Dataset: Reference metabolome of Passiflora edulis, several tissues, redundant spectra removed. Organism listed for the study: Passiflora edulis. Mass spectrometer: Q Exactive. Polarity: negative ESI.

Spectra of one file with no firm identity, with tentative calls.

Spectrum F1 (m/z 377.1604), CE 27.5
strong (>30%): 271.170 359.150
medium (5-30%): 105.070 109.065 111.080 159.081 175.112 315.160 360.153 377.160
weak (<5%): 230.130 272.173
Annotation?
Ion C20H25O7-, likely [M-H]- of C20H26O7; structure open. Class: Prenol lipids.
Fragment ions: 377.160 C20H25O7- precursor | 359.150 C20H23O6- (loss of H2O) | 315.160 C19H23O4- (loss of CH2O3) | 271.170 C18H23O2-

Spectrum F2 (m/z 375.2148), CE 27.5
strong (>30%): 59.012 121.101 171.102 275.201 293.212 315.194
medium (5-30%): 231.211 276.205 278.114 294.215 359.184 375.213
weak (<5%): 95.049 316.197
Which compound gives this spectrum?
Mass differences fit C2H4O2 to 315.194.

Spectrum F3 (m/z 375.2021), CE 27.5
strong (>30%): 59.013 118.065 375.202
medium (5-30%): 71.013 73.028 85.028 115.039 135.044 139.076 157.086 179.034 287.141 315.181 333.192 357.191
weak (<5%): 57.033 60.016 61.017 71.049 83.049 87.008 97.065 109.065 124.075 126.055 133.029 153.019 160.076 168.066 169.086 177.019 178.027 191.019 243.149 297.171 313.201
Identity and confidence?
Tentative composition C18H31O8-.

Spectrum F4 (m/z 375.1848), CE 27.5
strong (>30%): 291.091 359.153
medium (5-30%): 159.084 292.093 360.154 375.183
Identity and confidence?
Formula candidates: C18H31O6S- 0.08.

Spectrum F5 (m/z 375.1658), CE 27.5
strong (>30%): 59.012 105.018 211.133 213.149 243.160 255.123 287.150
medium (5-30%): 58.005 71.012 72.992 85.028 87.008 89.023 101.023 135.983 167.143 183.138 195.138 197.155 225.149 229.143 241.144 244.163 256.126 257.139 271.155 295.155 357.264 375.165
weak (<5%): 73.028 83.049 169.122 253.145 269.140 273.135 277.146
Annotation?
Tentative composition C17H27O9-.
Fragment ions: 375.165 C17H27O9- precursor | 295.155 C16H23O5- (loss of CH4O4) | 287.150 C14H23O6- (loss of C3H4O3) | 273.135 C13H21O6- | 271.155 C14H23O5- | 269.140 C14H21O5- | 257.139 C13H21O5- | 255.123 C13H19O5- | 253.145 C14H21O4- | 243.160 C13H23O4- | 213.149 C12H21O3- | 197.155 C12H21O2-

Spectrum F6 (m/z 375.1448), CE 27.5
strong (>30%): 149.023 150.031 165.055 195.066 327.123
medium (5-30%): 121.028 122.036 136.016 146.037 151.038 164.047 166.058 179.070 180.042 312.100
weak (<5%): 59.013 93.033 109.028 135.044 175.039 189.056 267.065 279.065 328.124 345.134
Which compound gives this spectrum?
Low-mass fragments fit 150.031 C6H4N3O2-, 122.036 C5H4N3O-.

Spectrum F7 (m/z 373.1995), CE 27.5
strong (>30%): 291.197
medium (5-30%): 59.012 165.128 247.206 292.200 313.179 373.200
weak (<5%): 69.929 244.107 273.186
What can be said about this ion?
Mass differences fit C2H4O2 to 313.179.

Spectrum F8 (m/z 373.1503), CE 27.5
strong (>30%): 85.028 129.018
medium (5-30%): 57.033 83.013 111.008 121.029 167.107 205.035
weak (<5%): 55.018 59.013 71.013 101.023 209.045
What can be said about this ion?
Ion C17H25O9-, likely [M-H]- of C17H26O9; structure open.

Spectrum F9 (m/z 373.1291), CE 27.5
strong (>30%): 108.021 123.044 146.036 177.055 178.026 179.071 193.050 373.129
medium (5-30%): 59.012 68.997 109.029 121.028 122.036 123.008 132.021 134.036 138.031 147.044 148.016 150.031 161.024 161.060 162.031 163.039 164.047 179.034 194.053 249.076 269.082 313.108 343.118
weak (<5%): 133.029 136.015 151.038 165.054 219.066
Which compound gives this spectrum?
Mass differences fit CH2O to 343.118. Low-mass fragments fit 150.031 C6H4N3O2-, 138.031 C5H4N3O2-, 122.036 C5H4N3O-, 108.021 C4H2N3O-.

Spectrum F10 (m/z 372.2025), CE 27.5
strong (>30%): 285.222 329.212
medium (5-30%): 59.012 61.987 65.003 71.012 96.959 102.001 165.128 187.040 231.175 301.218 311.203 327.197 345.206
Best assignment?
Tentative composition C18H30NO7-. Some main peaks are unassigned, so the spectrum may be mixed.

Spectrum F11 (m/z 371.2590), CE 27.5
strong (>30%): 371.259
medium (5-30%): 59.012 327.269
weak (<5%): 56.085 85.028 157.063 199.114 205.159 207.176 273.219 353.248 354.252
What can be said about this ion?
The ion is C24H35O3-.

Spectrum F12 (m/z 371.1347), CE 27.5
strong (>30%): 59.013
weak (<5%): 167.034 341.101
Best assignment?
Tentative composition C17H23O9-.

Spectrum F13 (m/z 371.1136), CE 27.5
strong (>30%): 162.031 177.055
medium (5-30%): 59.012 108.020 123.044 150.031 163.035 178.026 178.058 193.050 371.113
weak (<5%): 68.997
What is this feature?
Low-mass fragments fit 150.031 C6H4N3O2-, 108.020 C4H2N3O-. Formula candidates: C13H19N6O5S- 0.09.

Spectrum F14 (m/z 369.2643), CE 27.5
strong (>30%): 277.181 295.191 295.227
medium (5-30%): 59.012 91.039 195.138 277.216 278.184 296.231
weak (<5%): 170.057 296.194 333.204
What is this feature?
The ion is C21H37O5-.

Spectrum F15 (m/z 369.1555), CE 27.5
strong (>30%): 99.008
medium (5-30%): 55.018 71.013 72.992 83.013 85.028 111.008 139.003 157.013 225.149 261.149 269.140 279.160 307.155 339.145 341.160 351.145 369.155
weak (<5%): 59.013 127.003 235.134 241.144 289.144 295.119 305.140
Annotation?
Ion C18H25O8-, likely [M-H]- of C18H26O8; structure open.

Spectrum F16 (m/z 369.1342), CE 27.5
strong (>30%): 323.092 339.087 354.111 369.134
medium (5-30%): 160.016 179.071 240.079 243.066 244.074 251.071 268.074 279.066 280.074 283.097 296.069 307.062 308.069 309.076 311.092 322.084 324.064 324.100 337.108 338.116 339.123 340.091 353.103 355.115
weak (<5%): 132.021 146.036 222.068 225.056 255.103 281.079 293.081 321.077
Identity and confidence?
Ion C21H21O6-, likely [M-H]- of C21H22O6; structure open.
